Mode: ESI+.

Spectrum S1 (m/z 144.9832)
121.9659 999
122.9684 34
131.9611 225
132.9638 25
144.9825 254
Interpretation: Likely inorganic or metal-containing ion. It comes off at 630 s.

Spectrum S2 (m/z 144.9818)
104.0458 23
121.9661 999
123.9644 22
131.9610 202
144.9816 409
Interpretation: Likely inorganic or metal-containing ion. It comes off at 611 s.

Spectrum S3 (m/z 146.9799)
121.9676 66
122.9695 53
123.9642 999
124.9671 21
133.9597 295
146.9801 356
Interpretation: Likely inorganic or metal-containing ion. It comes off at 625 s.

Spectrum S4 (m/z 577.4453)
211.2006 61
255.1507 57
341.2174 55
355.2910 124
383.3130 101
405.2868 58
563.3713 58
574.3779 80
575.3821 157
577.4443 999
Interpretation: Ion formula probably C33H62NaO6+. Another ion of the same compound would help confirm this. It comes off at 616 s.

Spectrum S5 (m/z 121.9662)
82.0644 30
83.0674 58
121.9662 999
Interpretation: Likely inorganic or metal-containing ion. A better scan would help confirm this. It comes off at 611 s.

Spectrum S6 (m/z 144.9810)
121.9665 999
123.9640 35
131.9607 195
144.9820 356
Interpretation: Likely inorganic or metal-containing ion. It comes off at 623 s.

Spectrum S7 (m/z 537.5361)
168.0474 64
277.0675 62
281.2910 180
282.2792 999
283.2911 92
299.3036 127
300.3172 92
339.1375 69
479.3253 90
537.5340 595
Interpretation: Likely formula C34H68N2O2 ([M+H]+, ion C34H69N2O2+). It comes off at 630 s.
Fragment ions: m/z 537.5340 C34H69N2O2+ (precursor) | m/z 282.2792 C18H36NO+
Candidates for C34H68N2O2 [M+H]+, with the chance of each: N-[2-(hexadecanoylamino)ethyl]hexadecanamide, CCCCCCCCCCCCCCCC(=O)NCCNC(=O)CCCCCCCCCCCCCCC 0.33 | 2-hexyl-N-[2-(2-hexyldecanoylamino)ethyl]decanamide, CCCCCCCCC(CCCCCC)C(=O)NCCNC(=O)C(CCCCCC)CCCCCCCC 0.05 | other 0.62

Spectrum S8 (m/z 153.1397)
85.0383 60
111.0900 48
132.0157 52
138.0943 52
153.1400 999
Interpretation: Ion formula probably C9H17N2+. A better scan would help confirm this. It comes off at 622 s.

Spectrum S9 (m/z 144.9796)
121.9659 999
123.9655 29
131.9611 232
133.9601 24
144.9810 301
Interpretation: Likely inorganic or metal-containing ion. It comes off at 614 s.

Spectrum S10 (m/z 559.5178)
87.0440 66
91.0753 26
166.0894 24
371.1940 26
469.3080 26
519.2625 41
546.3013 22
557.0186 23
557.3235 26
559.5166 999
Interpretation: Ion formula probably C34H68N2NaO2+. Another ion of the same compound would help confirm this. It comes off at 629 s.

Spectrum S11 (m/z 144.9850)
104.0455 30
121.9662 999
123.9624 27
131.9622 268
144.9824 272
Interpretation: Likely inorganic or metal-containing ion. A better scan would help confirm this. It comes off at 615 s.

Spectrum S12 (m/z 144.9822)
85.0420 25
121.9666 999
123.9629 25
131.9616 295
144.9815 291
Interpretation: Likely inorganic or metal-containing ion. It comes off at 612 s.

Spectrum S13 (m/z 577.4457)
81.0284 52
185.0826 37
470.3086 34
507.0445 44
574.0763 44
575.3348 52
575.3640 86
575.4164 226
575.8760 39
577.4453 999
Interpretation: Ion formula probably C33H62NaO6+. Another ion of the same compound would help confirm this. It comes off at 615 s.

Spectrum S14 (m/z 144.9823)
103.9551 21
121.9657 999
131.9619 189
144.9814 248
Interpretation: Likely inorganic or metal-containing ion. It comes off at 618 s.

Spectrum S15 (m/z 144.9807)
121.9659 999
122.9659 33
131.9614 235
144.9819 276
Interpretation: Likely inorganic or metal-containing ion. It comes off at 622 s.

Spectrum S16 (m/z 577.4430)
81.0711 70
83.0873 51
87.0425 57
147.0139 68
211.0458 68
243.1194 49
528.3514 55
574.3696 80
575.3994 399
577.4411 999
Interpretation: Ion formula probably C33H62NaO6+. Another ion of the same compound would help confirm this. It comes off at 615 s.

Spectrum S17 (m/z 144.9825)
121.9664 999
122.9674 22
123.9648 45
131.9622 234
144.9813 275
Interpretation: Likely inorganic or metal-containing ion. It comes off at 617 s.

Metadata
Sample origin: Homo sapiens
Mass spectrometer: maXis
Study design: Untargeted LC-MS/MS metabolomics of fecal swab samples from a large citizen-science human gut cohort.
Sample metadata: extract: 90% ethanol, resuspended in 50% methanol; material: feces; clinical group: unhealthy (not otherwise specified)
Study: AmericanGut3K dataset
MassIVE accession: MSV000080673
